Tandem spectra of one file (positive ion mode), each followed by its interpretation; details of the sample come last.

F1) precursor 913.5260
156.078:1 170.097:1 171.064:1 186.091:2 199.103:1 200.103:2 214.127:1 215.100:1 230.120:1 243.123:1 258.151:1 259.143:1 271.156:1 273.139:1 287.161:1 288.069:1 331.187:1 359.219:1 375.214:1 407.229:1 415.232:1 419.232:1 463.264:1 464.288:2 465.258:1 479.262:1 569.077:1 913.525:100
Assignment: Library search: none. Formula: undetermined. Fragments with one fitting formula: 170.097 C12H12N+, 156.078 C6H10N3O2+. It comes off at 7.9 min.

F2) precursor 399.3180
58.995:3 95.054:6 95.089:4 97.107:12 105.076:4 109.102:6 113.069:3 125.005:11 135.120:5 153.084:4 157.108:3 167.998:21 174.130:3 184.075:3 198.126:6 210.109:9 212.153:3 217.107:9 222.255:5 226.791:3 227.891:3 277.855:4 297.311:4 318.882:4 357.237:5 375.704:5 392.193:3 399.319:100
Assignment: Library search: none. Formula: undetermined. Fragments with one fitting formula: 109.102 C8H13+. It comes off at 8.5 min.

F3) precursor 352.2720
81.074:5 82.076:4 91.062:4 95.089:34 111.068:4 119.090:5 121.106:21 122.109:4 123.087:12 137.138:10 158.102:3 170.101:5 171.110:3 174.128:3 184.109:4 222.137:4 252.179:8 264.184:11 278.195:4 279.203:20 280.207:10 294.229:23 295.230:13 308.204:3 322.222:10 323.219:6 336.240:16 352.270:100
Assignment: Ion formula probably C17H38NO6+. This spectrum alone may not be enough to confirm it. It comes off at 7.7 min.

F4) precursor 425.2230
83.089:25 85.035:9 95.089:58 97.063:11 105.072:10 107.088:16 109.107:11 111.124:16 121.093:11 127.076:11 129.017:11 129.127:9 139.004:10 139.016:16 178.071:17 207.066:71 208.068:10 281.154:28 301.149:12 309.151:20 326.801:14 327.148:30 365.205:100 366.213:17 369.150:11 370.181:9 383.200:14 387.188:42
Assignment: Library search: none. Formula: undetermined. Fragments with one fitting formula: 127.076 C7H11O2+. It comes off at 8.1 min.

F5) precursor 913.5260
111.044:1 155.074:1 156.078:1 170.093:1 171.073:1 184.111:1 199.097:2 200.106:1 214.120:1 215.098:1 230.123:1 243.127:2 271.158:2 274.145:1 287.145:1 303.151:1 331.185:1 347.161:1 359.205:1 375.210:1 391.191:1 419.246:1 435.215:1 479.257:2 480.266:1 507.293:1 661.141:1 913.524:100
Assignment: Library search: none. Formula: undetermined. Fragments with one fitting formula: 170.093 C7H12N3O2+. It comes off at 7.7 min.

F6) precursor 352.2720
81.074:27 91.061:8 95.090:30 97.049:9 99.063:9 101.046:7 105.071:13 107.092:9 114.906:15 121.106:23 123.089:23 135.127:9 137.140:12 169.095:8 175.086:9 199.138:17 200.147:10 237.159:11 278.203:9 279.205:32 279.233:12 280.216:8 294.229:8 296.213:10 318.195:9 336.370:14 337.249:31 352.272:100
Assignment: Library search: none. Formula: undetermined. Fragments with one fitting formula: 105.071 C8H9+. It comes off at 7.7 min.

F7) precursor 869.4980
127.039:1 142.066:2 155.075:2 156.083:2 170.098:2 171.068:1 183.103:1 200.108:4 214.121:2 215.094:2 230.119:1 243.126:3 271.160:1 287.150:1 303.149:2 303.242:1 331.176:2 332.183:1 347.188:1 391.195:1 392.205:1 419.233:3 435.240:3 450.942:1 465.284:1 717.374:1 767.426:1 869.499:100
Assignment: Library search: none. Formula: undetermined. Fragments with one fitting formula: 170.098 C12H12N+, 142.066 C10H8N+. It comes off at 7.9 min.

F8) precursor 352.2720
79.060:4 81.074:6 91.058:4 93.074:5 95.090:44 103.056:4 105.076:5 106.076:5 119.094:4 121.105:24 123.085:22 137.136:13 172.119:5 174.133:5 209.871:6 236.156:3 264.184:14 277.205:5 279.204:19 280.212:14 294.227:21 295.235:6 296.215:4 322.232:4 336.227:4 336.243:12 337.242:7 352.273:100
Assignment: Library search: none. Formula: undetermined. Fragments with one fitting formula: 103.056 C8H7+. It comes off at 7.7 min.

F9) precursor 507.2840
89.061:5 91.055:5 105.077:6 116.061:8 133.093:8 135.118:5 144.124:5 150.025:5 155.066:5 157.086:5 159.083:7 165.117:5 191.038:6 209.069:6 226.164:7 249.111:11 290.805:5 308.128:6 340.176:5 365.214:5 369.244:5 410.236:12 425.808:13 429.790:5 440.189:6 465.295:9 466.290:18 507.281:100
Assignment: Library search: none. Formula: undetermined. Fragments with one fitting formula: 135.118 C10H15+, 91.055 C7H7+, 89.061 C4H9O2+. It comes off at 8.2 min.

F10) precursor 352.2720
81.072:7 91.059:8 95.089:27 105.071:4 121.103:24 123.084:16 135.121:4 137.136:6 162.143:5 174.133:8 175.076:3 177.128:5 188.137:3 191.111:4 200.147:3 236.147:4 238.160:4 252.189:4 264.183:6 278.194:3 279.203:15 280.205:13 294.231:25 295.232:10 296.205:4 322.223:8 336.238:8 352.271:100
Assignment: Ion formula probably C17H38NO6+. This spectrum alone may not be enough to confirm it. It comes off at 7.7 min.

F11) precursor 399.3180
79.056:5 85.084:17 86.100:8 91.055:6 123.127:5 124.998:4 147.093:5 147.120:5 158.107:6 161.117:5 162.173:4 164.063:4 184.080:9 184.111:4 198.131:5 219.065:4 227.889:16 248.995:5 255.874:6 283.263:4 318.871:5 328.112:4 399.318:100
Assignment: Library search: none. Formula: undetermined. Fragments with one fitting formula: 162.173 C6H20N5+, 147.093 C9H11N2+, 91.055 C7H7+. It comes off at 8.5 min.

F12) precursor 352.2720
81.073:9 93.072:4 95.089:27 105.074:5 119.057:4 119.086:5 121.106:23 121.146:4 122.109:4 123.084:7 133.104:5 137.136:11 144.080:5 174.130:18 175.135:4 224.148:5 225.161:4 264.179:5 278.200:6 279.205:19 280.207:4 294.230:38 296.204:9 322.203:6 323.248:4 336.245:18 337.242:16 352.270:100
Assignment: Ion formula probably C17H38NO6+. This spectrum alone may not be enough to confirm it. It comes off at 7.7 min.

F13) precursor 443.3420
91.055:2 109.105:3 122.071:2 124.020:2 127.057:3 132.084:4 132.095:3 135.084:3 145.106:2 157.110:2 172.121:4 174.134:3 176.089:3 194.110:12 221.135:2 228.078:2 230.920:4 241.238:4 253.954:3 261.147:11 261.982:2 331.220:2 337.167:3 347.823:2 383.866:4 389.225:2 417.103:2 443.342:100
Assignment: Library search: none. Formula: undetermined. Fragments with one fitting formula: 122.071 C6H8N3+, 91.055 C7H7+. It comes off at 8.3 min.

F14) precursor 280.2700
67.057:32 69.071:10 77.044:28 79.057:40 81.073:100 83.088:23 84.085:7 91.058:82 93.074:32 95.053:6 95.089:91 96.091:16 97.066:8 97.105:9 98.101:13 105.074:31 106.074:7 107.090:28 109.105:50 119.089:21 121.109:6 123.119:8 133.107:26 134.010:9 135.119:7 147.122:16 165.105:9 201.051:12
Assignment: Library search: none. Formula: undetermined. Fragments with one fitting formula: 69.071 C5H9+. It comes off at 7.9 min.

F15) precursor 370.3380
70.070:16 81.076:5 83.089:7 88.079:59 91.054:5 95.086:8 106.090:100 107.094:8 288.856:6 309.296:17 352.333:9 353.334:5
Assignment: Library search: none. Formula: undetermined. Fragments with one fitting formula: 95.086 C7H11+, 91.054 C7H7+. It comes off at 8.0 min.

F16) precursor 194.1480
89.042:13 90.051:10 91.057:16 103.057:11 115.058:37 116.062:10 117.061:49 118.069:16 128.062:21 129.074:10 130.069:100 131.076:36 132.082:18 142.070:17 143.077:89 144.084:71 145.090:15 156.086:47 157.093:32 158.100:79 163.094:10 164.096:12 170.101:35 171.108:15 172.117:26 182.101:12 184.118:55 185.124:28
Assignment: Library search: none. Formula: undetermined. It comes off at 8.7 min.

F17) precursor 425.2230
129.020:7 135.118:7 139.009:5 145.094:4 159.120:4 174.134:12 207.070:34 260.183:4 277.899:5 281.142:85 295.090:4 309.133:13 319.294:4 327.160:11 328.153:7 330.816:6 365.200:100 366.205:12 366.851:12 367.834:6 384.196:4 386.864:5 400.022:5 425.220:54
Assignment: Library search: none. Formula: undetermined. Neutral losses: C2H4O2 to 365.200. Fragments with one fitting formula: 135.118 C10H15+. It comes off at 8.0 min.

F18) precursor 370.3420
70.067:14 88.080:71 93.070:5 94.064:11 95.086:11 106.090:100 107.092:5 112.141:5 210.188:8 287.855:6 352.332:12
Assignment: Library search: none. Formula: undetermined. Neutral losses: H2O to 352.332. Fragments with one fitting formula: 95.086 C7H11+. It comes off at 8.0 min.

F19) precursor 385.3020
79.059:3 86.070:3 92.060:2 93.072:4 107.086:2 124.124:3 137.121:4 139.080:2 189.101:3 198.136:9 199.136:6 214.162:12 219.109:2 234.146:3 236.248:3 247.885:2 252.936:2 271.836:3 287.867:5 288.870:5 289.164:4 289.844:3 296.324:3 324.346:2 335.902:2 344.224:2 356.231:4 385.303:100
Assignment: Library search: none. Formula: undetermined. Fragments with one fitting formula: 107.086 C8H11+. It comes off at 7.7 min.

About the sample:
Sample origin: Rhizoctonia solani
Acquired on: Xevo G2 Q-Tof
Preparation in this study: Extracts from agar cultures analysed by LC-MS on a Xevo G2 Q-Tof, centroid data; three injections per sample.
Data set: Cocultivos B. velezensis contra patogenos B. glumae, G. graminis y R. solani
